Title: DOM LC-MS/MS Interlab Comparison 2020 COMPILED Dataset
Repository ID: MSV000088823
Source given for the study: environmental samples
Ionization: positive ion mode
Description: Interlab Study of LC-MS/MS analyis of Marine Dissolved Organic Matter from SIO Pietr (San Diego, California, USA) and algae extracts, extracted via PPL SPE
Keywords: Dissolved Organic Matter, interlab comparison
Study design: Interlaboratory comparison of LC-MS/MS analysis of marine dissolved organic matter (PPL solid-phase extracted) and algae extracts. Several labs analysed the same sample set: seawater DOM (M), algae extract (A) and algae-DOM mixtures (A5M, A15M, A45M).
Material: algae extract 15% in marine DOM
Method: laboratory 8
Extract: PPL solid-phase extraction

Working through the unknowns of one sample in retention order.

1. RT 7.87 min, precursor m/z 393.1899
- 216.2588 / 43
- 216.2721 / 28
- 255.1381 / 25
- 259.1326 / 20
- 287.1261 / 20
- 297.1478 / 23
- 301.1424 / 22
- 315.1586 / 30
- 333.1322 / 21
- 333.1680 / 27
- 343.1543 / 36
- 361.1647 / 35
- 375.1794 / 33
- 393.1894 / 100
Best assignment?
Likely formula C21H28O7 ([M+H]+, ion C21H29O7+).
Peak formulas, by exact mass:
  393.1894 C21H29O7+ precursor
  361.1647 C20H25O6+
  343.1543 C20H23O5+
  315.1586 C19H23O4+
  259.1326 C16H19O3+
  255.1381 C17H19O2+

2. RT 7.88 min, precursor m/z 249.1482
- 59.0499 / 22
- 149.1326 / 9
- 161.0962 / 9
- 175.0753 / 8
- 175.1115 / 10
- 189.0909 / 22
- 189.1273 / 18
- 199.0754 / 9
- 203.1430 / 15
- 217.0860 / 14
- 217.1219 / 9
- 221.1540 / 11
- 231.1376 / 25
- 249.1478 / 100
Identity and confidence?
Likely formula C15H20O3 ([M+H]+, ion C15H21O3+).
Peak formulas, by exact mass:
  249.1478 C15H21O3+ precursor
  231.1376 C15H19O2+
  221.1540 C14H21O2+
  217.1219 C14H17O2+
  203.1430 C14H19O+
  189.1273 C13H17O+
  189.0909 C12H13O2+
  175.1115 C12H15O+
  175.0753 C11H11O2+
  161.0962 C11H13O+
  149.1326 C11H17+
  59.0499 C3H7O+

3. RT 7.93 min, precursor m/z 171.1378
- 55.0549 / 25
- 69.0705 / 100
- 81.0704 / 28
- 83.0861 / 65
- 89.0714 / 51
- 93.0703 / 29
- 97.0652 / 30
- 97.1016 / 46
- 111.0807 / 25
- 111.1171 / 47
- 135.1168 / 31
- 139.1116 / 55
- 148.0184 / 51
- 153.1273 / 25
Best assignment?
Likely formula C10H18O2 ([M+H]+, ion C10H19O2+).
Peak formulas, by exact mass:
  153.1273 C10H17O+
  139.1116 C9H15O+
  135.1168 C10H15+
  111.1171 C8H15+
  111.0807 C7H11O+
  97.1016 C7H13+
  97.0652 C6H9O+
  93.0703 C7H9+
  83.0861 C6H11+
  81.0704 C6H9+
  69.0705 C5H9+
  55.0549 C4H7+

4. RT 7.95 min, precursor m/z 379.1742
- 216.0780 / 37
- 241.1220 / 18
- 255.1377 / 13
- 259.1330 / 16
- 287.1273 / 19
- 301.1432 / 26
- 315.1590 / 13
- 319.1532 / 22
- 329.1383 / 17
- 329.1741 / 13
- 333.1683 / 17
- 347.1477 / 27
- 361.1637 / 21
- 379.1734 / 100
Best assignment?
Neutral losses: H2O to 361.1637, C2H4O2 to 319.1532, CH2O2 + H2O to 315.1590. Formula: undetermined. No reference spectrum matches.

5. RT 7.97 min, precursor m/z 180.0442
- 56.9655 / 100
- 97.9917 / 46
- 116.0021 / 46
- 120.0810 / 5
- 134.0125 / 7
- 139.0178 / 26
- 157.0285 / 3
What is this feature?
Likely calcium adduct ion: CaC6H10N3O+.

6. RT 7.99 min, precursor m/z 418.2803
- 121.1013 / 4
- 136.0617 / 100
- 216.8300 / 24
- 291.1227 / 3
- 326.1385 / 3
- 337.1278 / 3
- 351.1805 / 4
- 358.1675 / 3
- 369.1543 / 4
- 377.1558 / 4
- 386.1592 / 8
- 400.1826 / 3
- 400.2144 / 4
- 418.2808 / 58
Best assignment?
Tentative composition C22H36N5O3+. This scan alone may not settle the call.
Peak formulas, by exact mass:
  418.2808 C22H36N5O3+ precursor
  136.0617 C5H6N5+
Candidates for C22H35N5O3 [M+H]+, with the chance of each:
  O=C(O)CCCCCCCCCCCCCCCC(=O)Nc1ncnc2nc[nH]c12 (in silico) (0.10)
  CCCCCCCCCCCC(=O)Nc1ncnc2c1ncn2C1CCC(CO)O1 (0.03)
  something else (0.87)

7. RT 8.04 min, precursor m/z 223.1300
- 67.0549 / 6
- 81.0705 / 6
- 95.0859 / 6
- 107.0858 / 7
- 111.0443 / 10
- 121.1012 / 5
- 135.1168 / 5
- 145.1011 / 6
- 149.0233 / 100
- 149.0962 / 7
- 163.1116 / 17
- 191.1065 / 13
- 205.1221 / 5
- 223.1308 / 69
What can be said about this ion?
Tentative composition C11H20NaO3+. This scan alone may not settle the call. Some main peaks are unassigned, so the spectrum may be mixed.

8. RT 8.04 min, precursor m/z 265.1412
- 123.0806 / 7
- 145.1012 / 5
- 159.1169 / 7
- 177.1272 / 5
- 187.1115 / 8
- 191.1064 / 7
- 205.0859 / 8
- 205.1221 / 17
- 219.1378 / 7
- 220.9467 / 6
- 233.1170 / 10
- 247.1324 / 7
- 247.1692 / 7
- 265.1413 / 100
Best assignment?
Neutral losses: H2O to 247.1324. Fragments with one fitting formula: 123.0806 C8H11O+. Formula: undetermined. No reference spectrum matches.
